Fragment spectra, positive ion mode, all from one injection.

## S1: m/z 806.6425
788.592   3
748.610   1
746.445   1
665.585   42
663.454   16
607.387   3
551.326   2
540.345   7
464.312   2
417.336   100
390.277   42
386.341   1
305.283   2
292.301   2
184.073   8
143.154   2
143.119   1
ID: A weak lead: HexCer 40:1;O2, C46H89NO8, [M+Na]+. This ion alone may not settle the call. Confidence 0.55. It comes off at 455 s.

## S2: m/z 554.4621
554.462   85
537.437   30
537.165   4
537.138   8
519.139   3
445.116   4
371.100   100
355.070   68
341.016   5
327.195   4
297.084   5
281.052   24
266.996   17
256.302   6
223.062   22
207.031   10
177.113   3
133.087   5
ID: Losses from the precursor: NH3 to 537.437. Fragments with one fitting formula: 133.087 C6H13O3+. It comes off at 181 s.

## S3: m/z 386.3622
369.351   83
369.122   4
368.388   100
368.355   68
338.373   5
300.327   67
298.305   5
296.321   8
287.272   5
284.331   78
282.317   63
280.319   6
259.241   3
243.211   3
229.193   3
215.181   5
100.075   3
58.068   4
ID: Best ion formula, uncertain: C23H48NO3+. Confidence 0.67. It comes off at 356 s.
Peak formulas, by exact mass: 368.355 C23H46NO2+ (H2O lost); 300.327 C19H42NO+ (C4H6O2 lost); 284.331 C19H42N+ (C4H6O3 lost); 282.317 C19H40N+ (C4H8O3 lost)

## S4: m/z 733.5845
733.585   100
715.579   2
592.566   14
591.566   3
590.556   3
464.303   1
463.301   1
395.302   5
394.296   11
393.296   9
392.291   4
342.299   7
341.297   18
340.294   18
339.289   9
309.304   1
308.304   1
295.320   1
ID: Best ion formula, uncertain: C40H82N2O7P+. This ion alone may not settle the call. Confidence 0.64. It comes off at 462 s.
Peak formulas, by exact mass: 733.585 C40H82N2O7P+ (precursor); 715.579 C40H80N2O6P+ (H2O lost); 592.566 C38H74NO3+ (C2H8NO4P lost); 394.296 C23H40NO4+; 339.289 C21H39O3+

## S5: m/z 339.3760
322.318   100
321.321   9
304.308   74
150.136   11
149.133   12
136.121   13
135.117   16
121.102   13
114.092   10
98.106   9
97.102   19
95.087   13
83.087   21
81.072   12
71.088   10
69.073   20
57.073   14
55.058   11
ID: Fragments with one fitting formula: 135.117 C10H15+, 121.102 C9H13+, 114.092 C6H12NO+, 97.102 C7H13+. It comes off at 270 s.

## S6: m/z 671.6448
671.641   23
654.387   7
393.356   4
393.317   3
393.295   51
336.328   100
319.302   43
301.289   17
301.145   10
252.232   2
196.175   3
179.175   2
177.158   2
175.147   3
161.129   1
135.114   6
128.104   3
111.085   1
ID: A weak lead: FA 22:2 amide, C22H41NO, [2M+H]+. This ion alone may not settle the call. Confidence 0.66. It comes off at 233 s.
Peak formulas, by exact mass: 671.641 C44H83N2O2+ (precursor); 336.328 C22H42NO+; 301.289 C22H37+

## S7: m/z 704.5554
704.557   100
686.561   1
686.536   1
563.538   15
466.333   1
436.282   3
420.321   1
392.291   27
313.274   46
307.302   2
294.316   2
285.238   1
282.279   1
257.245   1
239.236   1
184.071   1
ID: Best ion formula, uncertain: C39H79NO7P+. A better scan would help confirm this. Confidence 0.66. It comes off at 459 s.
Peak formulas, by exact mass: 704.557 C39H79NO7P+ (precursor); 436.282 C21H43NO6P+; 313.274 C19H37O3+; 307.302 C21H39O+; 294.316 C20H40N+

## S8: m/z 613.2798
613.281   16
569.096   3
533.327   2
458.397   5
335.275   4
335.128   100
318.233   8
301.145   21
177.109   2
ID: Tentative formulas, best first: C32H46NaO8S+, score 0.15. It comes off at 66 s.

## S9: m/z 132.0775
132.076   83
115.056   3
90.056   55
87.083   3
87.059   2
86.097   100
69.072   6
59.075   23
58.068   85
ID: Fragments with one fitting formula: 90.056 C3H8NO2+. It comes off at 23 s.

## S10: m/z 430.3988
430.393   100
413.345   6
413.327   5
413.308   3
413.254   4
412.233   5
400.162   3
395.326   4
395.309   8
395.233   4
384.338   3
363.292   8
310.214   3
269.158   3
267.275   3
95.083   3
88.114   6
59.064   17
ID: No confident match or formula. It comes off at 90 s.

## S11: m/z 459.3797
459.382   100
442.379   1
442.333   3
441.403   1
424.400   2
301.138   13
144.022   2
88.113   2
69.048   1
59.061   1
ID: Fragments with one fitting formula: 88.113 C5H14N+, 59.061 C2H7N2+. It comes off at 332 s.

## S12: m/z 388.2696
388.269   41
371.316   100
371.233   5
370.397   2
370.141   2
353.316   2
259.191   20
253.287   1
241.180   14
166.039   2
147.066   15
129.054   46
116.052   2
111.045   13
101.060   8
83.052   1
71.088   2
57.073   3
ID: Fragments with one fitting formula: 111.045 C6H7O2+, 101.060 C5H9O2+. It comes off at 239 s.

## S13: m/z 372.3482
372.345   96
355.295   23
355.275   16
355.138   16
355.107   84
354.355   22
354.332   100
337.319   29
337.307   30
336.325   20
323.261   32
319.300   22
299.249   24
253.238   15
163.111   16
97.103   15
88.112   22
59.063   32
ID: Best ion formula, uncertain: C22H46NO3+. A better scan would help confirm this. It comes off at 80 s.

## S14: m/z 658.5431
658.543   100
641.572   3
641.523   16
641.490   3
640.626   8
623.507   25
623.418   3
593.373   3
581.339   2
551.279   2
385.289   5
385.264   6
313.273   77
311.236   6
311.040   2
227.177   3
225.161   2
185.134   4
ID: Best ion formula, uncertain: C41H72NO5+. It comes off at 449 s.
Peak formulas, by exact mass: 658.543 C41H72NO5+ (precursor); 623.507 C41H67O4+ (H2O + NH3 lost); 313.273 C19H37O3+; 311.236 C22H31O+; 185.134 C14H17+

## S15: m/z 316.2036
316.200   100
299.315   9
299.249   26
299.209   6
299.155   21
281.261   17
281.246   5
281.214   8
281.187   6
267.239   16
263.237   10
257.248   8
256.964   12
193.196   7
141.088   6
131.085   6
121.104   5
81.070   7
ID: Fragments with one fitting formula: 131.085 C10H11+, 81.070 C6H9+. It comes off at 103 s.

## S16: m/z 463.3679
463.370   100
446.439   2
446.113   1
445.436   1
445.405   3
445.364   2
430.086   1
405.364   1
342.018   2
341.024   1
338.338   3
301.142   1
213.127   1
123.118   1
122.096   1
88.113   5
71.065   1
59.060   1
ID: Fragments with one fitting formula: 123.118 C9H15+, 59.060 C2H7N2+. It comes off at 304 s.

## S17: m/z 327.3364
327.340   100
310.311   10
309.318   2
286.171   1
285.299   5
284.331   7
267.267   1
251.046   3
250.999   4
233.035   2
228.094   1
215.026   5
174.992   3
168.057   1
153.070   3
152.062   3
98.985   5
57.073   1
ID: Best ion formula, uncertain: C20H43N2O+. It comes off at 256 s.

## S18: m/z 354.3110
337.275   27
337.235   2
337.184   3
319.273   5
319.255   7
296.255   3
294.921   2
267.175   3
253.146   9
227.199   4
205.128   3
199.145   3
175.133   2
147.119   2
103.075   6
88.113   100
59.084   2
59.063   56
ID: Best ion formula, uncertain: C23H41NNa+. This ion alone may not settle the call. Confidence 0.81. It comes off at 65 s.
Peak formulas, by exact mass: 88.113 C5H14N+

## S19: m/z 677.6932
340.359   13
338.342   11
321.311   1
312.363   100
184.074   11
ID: Tentative formulas, best first: C44H89N2O2+, score 0.35. It comes off at 322 s.

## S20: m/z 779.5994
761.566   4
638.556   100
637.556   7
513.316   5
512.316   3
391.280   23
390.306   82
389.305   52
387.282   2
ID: Best ion formula, uncertain: C44H84NaO9+. This ion alone may not settle the call. It comes off at 434 s.

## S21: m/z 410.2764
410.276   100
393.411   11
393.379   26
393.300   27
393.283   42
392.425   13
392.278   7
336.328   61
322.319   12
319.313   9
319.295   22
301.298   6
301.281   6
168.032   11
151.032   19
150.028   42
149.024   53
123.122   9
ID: No confident match or formula. It comes off at 257 s.

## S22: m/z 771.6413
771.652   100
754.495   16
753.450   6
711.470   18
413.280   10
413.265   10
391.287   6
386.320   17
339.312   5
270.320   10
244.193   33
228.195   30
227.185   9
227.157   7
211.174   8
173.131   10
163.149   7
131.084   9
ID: Fragments with one fitting formula: 163.149 C12H19+. It comes off at 200 s.

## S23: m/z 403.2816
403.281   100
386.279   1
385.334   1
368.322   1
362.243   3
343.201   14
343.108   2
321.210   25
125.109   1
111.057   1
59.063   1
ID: The ion is C23H40NaO4+. This ion alone may not settle the call. It comes off at 150 s.

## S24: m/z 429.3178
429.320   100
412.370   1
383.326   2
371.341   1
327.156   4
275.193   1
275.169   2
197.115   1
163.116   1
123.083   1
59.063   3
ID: The ion is C22H46NaO6+. This ion alone may not settle the call. It comes off at 114 s.

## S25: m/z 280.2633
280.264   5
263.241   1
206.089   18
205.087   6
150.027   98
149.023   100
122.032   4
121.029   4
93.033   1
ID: Best ion formula, uncertain: C18H34NO+. The call may need more than this one scan. Some main peaks are unassigned, so the spectrum may be mixed. It comes off at 139 s.

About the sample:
Species: Mus musculus
Treatment: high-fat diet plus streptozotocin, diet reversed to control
Strain: C57BL/6
Material: dorsal root ganglia
Time: 24 weeks of age
Project: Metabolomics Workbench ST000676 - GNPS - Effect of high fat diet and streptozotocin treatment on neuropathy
